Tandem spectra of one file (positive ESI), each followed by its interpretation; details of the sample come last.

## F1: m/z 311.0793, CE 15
108.0426 (40); 121.0713 (21); 138.0288 (15) [C5H4N3O2+]
141.0496 (19) [C6H9N2S+]; 156.0757 (100) [C6H10N3O2+]; 156.1837 (15)
173.0604 (15); 209.8747 (16); 250.8940 (15)
261.9730 (16)
Assignment: [M+H]+ of C12H14N4O4S; best candidate, uncertain: Sulfadimethoxine, COc1cc(NS(=O)(=O)c2ccc(N)cc2)nc(OC)n1. Elutes at 3 s.
Candidates for C12H14N4O4S [M+H]+, with the chance of each: 0.56 Sulfadimethoxine, COc1cc(NS(=O)(=O)c2ccc(N)cc2)nc(OC)n1; 0.11 Sulfadoxine, COc1ncnc(NS(=O)(=O)c2ccc(N)cc2)c1OC; 0.33 none of these

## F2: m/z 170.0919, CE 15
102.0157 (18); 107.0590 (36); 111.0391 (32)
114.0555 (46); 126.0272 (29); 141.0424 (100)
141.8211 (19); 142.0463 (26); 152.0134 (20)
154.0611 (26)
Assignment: Composition C7H12N3O2+; not identified further. This scan alone may not settle the call. Much of the strong signal is not assigned to this ion. The spectrum may be mixed. Elutes at 56 s.

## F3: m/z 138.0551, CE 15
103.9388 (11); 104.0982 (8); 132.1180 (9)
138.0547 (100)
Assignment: Composition C7H8NO2+; not identified further. This scan alone may not settle the call. Elutes at 57 s.

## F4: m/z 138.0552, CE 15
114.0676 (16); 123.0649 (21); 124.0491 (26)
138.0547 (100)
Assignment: Tentative composition C7H8NO2+. This scan alone may not settle the call. Elutes at 74 s.

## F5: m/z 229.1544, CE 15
125.0418 (3); 129.1162 (4); 142.0860 (59) [C7H12NO2+]
143.0923 (7); 159.0960 (4); 181.0693 (4)
183.0229 (5); 195.1705 (4); 207.0158 (3)
229.1543 (100) [precursor]
Assignment: [M]+ of C11H21N2O3; best candidate, uncertain: Tmap, CC(C(=O)N1CCCC1C(=O)[O-])[N+](C)(C)C. This scan alone may not settle the call. Elutes at 78 s.
Candidates for C11H20N2O3 [M]+, with the chance of each: 0.63 Tmap, CC(C(=O)N1CCCC1C(=O)[O-])[N+](C)(C)C; 0.37 none of these

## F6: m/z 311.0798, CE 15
108.0436 (45) [C6H6NO+]; 141.0581 (36); 156.0741 (100)
156.0800 (51) [C11H10N+]; 197.0616 (33); 217.0267 (35) [C7H9N2O4S+]
245.1000 (49); 245.1068 (41); 300.7716 (34)
311.0808 (78) [precursor]
Assignment: Tentative composition C12H15N4O4S+. Elutes at 80 s.

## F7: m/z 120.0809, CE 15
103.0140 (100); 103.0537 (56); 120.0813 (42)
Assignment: Composition C8H10N+; not identified further. This scan alone may not settle the call. Elutes at 93 s.

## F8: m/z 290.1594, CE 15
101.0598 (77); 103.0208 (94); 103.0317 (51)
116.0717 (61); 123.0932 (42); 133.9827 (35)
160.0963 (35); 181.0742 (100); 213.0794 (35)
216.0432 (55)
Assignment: Tentative composition C13H24NO6+. This scan alone may not settle the call. Much of the strong signal is not assigned to this ion. Elutes at 107 s.

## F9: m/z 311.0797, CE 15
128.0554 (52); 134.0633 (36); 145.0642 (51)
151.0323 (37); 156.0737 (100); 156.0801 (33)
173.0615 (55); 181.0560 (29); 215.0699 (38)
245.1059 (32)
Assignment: Tentative composition C12H15N4O4S+. Elutes at 191 s.

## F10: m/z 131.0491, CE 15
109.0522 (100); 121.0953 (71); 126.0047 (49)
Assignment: Composition C9H7O+; not identified further. This scan alone may not settle the call. Much of the strong signal is not assigned to this ion. Elutes at 246 s.

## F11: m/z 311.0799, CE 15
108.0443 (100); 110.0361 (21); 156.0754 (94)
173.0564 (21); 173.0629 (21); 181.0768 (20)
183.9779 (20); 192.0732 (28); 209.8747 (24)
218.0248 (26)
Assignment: [M+H]+ of C12H14N4O4S; best candidate, uncertain: Sulfadimethoxine, COc1cc(NS(=O)(=O)c2ccc(N)cc2)nc(OC)n1. Elutes at 251 s.

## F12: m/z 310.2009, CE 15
105.0693 (15) [C8H9+]; 107.0857 (35) [C8H11+]; 121.1014 (100) [C9H13+]
144.1028 (16) [C7H14NO2+]; 145.1015 (18) [C11H13+]; 149.0985 (18)
156.0771 (24); 173.0578 (18); 251.1264 (22) [C14H19O4+]
310.2014 (72) [precursor]
Assignment: Tentative composition C17H28NO4+. Elutes at 347 s.

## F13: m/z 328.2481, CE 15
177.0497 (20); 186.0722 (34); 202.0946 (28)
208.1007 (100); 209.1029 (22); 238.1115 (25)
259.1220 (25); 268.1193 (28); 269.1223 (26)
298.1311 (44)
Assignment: Tentative composition C18H34NO4+. This scan alone may not settle the call. Much of the strong signal is not assigned to this ion. Elutes at 417 s.

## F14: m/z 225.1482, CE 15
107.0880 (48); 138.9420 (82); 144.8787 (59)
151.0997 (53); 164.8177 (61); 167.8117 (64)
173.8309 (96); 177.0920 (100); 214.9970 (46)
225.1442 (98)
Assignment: Tentative composition C13H21O3+. This scan alone may not settle the call. Much of the strong signal is not assigned to this ion. Elutes at 454 s.

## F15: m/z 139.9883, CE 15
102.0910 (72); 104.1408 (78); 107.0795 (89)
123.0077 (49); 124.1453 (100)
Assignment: Likely inorganic or metal-containing ion. This scan alone may not settle the call. Elutes at 469 s.

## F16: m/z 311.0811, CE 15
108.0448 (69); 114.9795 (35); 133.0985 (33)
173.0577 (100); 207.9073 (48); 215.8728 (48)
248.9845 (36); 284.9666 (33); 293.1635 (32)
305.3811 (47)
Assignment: Composition C12H15N4O4S+; not identified further. This scan alone may not settle the call. Much of the strong signal is not assigned to this ion. Elutes at 475 s.

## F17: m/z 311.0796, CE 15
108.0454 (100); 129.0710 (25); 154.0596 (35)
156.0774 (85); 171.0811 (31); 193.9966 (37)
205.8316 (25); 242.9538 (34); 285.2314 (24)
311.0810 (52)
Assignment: [M+H]+ of C12H14N4O4S; best candidate, uncertain: Sulfadimethoxine, COc1cc(NS(=O)(=O)c2ccc(N)cc2)nc(OC)n1. Much of the strong signal is not assigned to this ion. Elutes at 509 s.

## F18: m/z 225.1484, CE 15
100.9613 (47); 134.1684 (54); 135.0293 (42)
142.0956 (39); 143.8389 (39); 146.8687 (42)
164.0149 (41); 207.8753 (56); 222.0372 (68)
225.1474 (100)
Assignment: Tentative composition C13H21O3+. Much of the strong signal is not assigned to this ion. Elutes at 521 s.

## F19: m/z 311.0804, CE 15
108.0458 (55) [C6H6NO+]; 109.0490 (16); 150.0733 (14)
156.0759 (100) [C6H10N3O2+]; 173.0574 (25) [C6H9N2O4+]; 263.8954 (16)
276.7923 (17); 303.9707 (14); 311.0769 (19)
311.0842 (21) [precursor]
Assignment: [M+H]+ of C12H14N4O4S; best candidate, uncertain: Sulfadimethoxine, COc1cc(NS(=O)(=O)c2ccc(N)cc2)nc(OC)n1. Class: Benzene and substituted derivatives. Elutes at 525 s.
Candidates for C12H14N4O4S [M+H]+, with the chance of each: 0.60 Sulfadimethoxine, COc1cc(NS(=O)(=O)c2ccc(N)cc2)nc(OC)n1; 0.16 Sulfadoxine, COc1ncnc(NS(=O)(=O)c2ccc(N)cc2)c1OC; 0.04 sulphamoprine, COc1cc(OC)nc(NS(=O)(=O)c2ccc(N)cc2)n1; 0.20 none of these

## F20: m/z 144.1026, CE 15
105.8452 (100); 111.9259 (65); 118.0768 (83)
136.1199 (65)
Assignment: Tentative composition C7H14NO2+. This scan alone may not settle the call. Much of the strong signal is not assigned to this ion. The spectrum may be mixed. Elutes at 540 s.

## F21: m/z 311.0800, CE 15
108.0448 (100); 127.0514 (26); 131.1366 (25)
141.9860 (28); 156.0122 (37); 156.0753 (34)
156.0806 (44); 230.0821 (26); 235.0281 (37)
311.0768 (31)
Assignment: [M+H]+ of C12H14N4O4S; a weak lead is Sulfadimethoxine, COc1cc(NS(=O)(=O)c2ccc(N)cc2)nc(OC)n1 or something close to it. Elutes at 543 s.

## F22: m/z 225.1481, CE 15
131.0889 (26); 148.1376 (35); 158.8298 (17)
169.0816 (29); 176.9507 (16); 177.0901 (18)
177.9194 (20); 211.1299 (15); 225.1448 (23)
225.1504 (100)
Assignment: Tentative composition C13H21O3+. This scan alone may not settle the call. Much of the strong signal is not assigned to this ion. Elutes at 552 s.

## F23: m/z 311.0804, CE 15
108.0449 (50) [C6H6NO+]; 111.0180 (15) [C4H3N2O2+]; 112.8798 (14)
156.0098 (21); 156.0768 (100) [C6H10N3O2+]; 157.0793 (20)
173.0599 (32); 226.1619 (14); 245.1027 (24) [C12H13N4O2+]
311.0795 (30) [precursor]
Assignment: [M+H]+ of C12H14N4O4S, probably Sulfadimethoxine, COc1cc(NS(=O)(=O)c2ccc(N)cc2)nc(OC)n1. Elutes at 562 s.
Candidates for C12H14N4O4S [M+H]+, with the chance of each: 0.75 Sulfadimethoxine, COc1cc(NS(=O)(=O)c2ccc(N)cc2)nc(OC)n1; 0.11 Sulfadoxine, COc1ncnc(NS(=O)(=O)c2ccc(N)cc2)c1OC; 0.08 sulphamoprine, COc1cc(OC)nc(NS(=O)(=O)c2ccc(N)cc2)n1; 0.06 none of these

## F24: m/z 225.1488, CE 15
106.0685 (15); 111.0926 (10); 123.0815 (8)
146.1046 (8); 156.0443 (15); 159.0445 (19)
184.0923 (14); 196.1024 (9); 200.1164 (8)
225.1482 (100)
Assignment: Tentative composition C13H21O3+. This scan alone may not settle the call. Elutes at 569 s.

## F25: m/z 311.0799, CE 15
108.0454 (60) [C6H6NO+]; 124.0475 (15); 124.0518 (14)
154.0603 (14) [C6H8N3O2+]; 156.0764 (100) [C6H10N3O2+]; 173.0587 (23)
174.0892 (17); 218.0235 (21) [C6H8N3O4S+]; 245.1002 (22)
311.0807 (30) [precursor]
Assignment: [M+H]+ of C12H14N4O4S, probably Sulfadimethoxine, COc1cc(NS(=O)(=O)c2ccc(N)cc2)nc(OC)n1. Elutes at 597 s.
Candidates for C12H14N4O4S [M+H]+, with the chance of each: 0.77 Sulfadimethoxine, COc1cc(NS(=O)(=O)c2ccc(N)cc2)nc(OC)n1; 0.15 sulphamoprine, COc1cc(OC)nc(NS(=O)(=O)c2ccc(N)cc2)n1; 0.05 Sulfadoxine, COc1ncnc(NS(=O)(=O)c2ccc(N)cc2)c1OC; 0.03 none of these

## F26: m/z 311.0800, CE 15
108.0441 (38) [C6H6NO+]; 126.0701 (17); 127.0525 (19)
153.0223 (13); 155.0683 (13); 156.0121 (24) [C6H6NO2S+]
156.0762 (100) [C6H10N3O2+]; 243.1279 (14); 245.1031 (20) [C12H13N4O2+]
311.0836 (66) [precursor]
Assignment: [M+H]+ of C12H14N4O4S; best candidate, uncertain: Sulfadimethoxine, COc1cc(NS(=O)(=O)c2ccc(N)cc2)nc(OC)n1. Elutes at 611 s.
Candidates for C12H14N4O4S [M+H]+, with the chance of each: 0.56 Sulfadimethoxine, COc1cc(NS(=O)(=O)c2ccc(N)cc2)nc(OC)n1; 0.29 Sulfadoxine, COc1ncnc(NS(=O)(=O)c2ccc(N)cc2)c1OC; 0.07 sulphamoprine, COc1cc(OC)nc(NS(=O)(=O)c2ccc(N)cc2)n1; 0.08 none of these

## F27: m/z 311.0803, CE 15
108.0440 (64) [C6H6NO+]; 135.0459 (15); 154.0631 (32)
156.0080 (12); 156.0768 (100) [C6H10N3O2+]; 245.1033 (41) [C12H13N4O2+]
245.1090 (19); 307.3407 (11); 311.0774 (16) [precursor]
311.0828 (21) [precursor]
Assignment: [M+H]+ of C12H14N4O4S; best candidate, uncertain: Sulfadimethoxine, COc1cc(NS(=O)(=O)c2ccc(N)cc2)nc(OC)n1. Elutes at 627 s.
Candidates for C12H14N4O4S [M+H]+, with the chance of each: 0.62 Sulfadimethoxine, COc1cc(NS(=O)(=O)c2ccc(N)cc2)nc(OC)n1; 0.12 sulphamoprine, COc1cc(OC)nc(NS(=O)(=O)c2ccc(N)cc2)n1; 0.12 Sulfadoxine, COc1ncnc(NS(=O)(=O)c2ccc(N)cc2)c1OC; 0.14 none of these

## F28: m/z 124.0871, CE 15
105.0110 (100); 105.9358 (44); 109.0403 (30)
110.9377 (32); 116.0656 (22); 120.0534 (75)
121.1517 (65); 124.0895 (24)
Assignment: Tentative composition C6H10N3+. This scan alone may not settle the call. Much of the strong signal is not assigned to this ion. The spectrum may be mixed. Elutes at 651 s.

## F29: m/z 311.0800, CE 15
108.0458 (44) [C6H6NO+]; 154.0592 (20); 156.0097 (21)
156.0141 (9); 156.0765 (100) [C6H10N3O2+]; 157.0764 (11) [C10H9N2+]
158.0113 (11); 202.8788 (9); 249.7419 (10)
311.0790 (26) [precursor]
Assignment: [M+H]+ of C12H14N4O4S; best candidate, uncertain: Sulfadimethoxine, COc1cc(NS(=O)(=O)c2ccc(N)cc2)nc(OC)n1. Elutes at 663 s.
Candidates for C12H14N4O4S [M+H]+, with the chance of each: 0.62 Sulfadimethoxine, COc1cc(NS(=O)(=O)c2ccc(N)cc2)nc(OC)n1; 0.12 Sulfadoxine, COc1ncnc(NS(=O)(=O)c2ccc(N)cc2)c1OC; 0.11 sulphamoprine, COc1cc(OC)nc(NS(=O)(=O)c2ccc(N)cc2)n1; 0.15 none of these

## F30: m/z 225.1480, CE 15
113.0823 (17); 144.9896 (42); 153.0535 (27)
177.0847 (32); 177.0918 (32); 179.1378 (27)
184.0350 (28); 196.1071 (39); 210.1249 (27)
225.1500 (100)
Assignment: Tentative composition C13H21O3+. This scan alone may not settle the call. Elutes at 664 s.

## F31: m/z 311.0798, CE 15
108.0448 (34) [C6H6NO+]; 141.0536 (26); 154.0612 (19) [C6H8N3O2+]
155.9993 (11); 156.0774 (100) [C6H10N3O2+]; 173.0618 (12)
174.0566 (11); 230.0809 (16); 304.0836 (9)
311.0799 (29) [precursor]
Assignment: [M+H]+ of C12H14N4O4S; best candidate, uncertain: Sulfadimethoxine, COc1cc(NS(=O)(=O)c2ccc(N)cc2)nc(OC)n1. Elutes at 678 s.
Candidates for C12H14N4O4S [M+H]+, with the chance of each: 0.57 Sulfadimethoxine, COc1cc(NS(=O)(=O)c2ccc(N)cc2)nc(OC)n1; 0.16 Sulfadoxine, COc1ncnc(NS(=O)(=O)c2ccc(N)cc2)c1OC; 0.07 sulphamoprine, COc1cc(OC)nc(NS(=O)(=O)c2ccc(N)cc2)n1; 0.20 none of these

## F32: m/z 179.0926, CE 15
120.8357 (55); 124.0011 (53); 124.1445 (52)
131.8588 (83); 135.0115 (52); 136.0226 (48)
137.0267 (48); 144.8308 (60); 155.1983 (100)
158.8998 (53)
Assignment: Tentative composition C8H11N4O+. Another ion of the same compound would help confirm this. Much of the strong signal is not assigned to this ion. Elutes at 687 s.

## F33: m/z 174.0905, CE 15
131.0506 (100) [C9H7O+]; 132.0551 (58); 134.0735 (99)
140.9656 (58); 147.0771 (58)
Assignment: Tentative composition C11H12NO+. The spectrum may be mixed. Elutes at 690 s.

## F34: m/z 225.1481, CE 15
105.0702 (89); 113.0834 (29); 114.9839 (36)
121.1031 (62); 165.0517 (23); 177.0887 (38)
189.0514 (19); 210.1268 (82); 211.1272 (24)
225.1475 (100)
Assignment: Tentative composition C13H21O3+. Much of the strong signal is not assigned to this ion. Elutes at 696 s.

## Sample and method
Acquired on: Waters SYNAPT G2-S
